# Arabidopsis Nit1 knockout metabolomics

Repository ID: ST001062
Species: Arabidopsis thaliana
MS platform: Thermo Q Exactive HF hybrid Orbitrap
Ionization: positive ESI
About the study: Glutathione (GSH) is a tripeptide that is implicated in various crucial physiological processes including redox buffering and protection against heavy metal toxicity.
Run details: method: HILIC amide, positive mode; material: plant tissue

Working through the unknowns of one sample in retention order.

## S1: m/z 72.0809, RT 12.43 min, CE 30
53.0390 2
55.0183 1
55.0546 46 C4H7+ loss of NH3
57.0577 14
72.0809 100 precursor
Annotation?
The ion is C4H10N+. Possibly formed in the source. Confidence 1.00.

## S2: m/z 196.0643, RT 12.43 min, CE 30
81.0700 21 C6H9+
84.0447 33 C4H6NO+
95.0859 24
196.0646 100 precursor
What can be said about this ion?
[M+H]+ of C6H13NO4S, probably MES, O=S(=O)(O)CCN1CCOCC1. A better scan would help confirm this. Confidence 0.88. The spectrum may be mixed.
Ranked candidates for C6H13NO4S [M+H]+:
  MES, O=S(=O)(O)CCN1CCOCC1 (0.88)
  something else (0.12)

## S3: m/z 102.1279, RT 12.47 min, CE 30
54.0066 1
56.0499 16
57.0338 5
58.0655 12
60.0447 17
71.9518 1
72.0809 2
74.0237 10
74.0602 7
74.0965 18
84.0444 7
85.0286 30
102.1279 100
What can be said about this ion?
The ion is C6H16N+. The spectrum may be mixed.

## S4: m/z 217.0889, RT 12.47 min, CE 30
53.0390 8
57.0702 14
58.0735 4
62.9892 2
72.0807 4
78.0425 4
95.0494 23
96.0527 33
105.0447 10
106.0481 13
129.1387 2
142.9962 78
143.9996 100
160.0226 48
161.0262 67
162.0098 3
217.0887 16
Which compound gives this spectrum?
Reads as magnesium adduct ion (MgC4H16N3O4Na+). Confidence 0.55.

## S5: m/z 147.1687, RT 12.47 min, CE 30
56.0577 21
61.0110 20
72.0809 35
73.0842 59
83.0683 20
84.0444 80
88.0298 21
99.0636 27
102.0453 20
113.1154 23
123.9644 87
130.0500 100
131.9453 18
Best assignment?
The ion is C7H20N3+. The selected precursor is its M+1 isotope peak. The spectrum may be mixed.

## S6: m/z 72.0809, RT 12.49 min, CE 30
53.0389 1
55.0546 47 C4H7+ loss of NH3
56.0499 1
57.0577 15
72.0809 100 precursor
Identity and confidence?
The ion is C4H10N+. Possibly formed in the source. Confidence 1.00.

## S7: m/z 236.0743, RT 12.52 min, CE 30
51.3755 4
79.9717 5
90.7030 5
97.7581 5
118.5081 6
141.0008 24 C6H5O2S+ loss of C6H9N
205.4712 5
219.0480 100 C12H11O2S+ loss of NH3
226.4655 5
Best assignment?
The ion is C12H14NO2S+. Confidence 1.00.

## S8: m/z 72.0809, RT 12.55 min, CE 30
55.0547 43 C4H7+ loss of NH3
56.0497 1
57.0577 15
72.0810 100 precursor
Best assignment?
The ion is C4H10N+. Possibly formed in the source. Confidence 1.00.

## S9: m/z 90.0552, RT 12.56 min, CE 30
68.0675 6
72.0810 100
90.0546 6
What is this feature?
The ion is C3H8NO2+. A better scan would help confirm this. Some main peaks are unassigned, so the spectrum may be mixed.

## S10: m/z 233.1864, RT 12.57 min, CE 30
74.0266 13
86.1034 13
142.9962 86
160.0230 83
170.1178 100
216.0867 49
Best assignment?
Ion formula probably C11H25N2O3+. Some main peaks are unassigned, so the spectrum may be mixed. The spectrum may be mixed.

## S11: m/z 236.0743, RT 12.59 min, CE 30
56.7401 5
110.5315 6
118.2381 5
141.0010 13 C6H5O2S+ from *S(=O)(=O)c1ccccc1
189.4858 6
219.0482 100 C12H11O2S+ loss of NH3
Best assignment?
[M+NH4]+ of C12H10O2S: Diphenylsulfone, O=S(=O)(c1ccccc1)c1ccccc1. Class: Benzene and substituted derivatives. Confidence 0.95.
Ranked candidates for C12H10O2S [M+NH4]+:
  Diphenylsulfone, O=S(=O)(c1ccccc1)c1ccccc1 (0.95)
  something else (0.05)

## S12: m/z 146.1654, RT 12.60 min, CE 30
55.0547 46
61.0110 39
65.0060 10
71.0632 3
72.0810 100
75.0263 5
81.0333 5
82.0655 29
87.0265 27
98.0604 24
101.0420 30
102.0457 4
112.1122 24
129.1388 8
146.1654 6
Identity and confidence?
Tentatively spermidine, NCCCCNCCCN (C7H19N3, [M+H]+). The spectrum may be mixed.

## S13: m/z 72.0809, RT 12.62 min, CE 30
55.0546 45 C4H7+ loss of NH3
57.0577 14
72.0809 100 precursor
What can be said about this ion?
The ion is C4H10N+. Possibly formed in the source. Confidence 1.00.

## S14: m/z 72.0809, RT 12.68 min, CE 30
53.0389 1
55.0546 41 C4H7+ loss of NH3
56.0499 1
57.0577 14
72.0809 100 precursor
Identity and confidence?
The ion is C4H10N+. Possibly formed in the source. Confidence 1.00.

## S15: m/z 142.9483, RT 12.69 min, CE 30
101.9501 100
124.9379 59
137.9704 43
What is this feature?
Likely inorganic or metal-containing ion. Confidence 0.80.
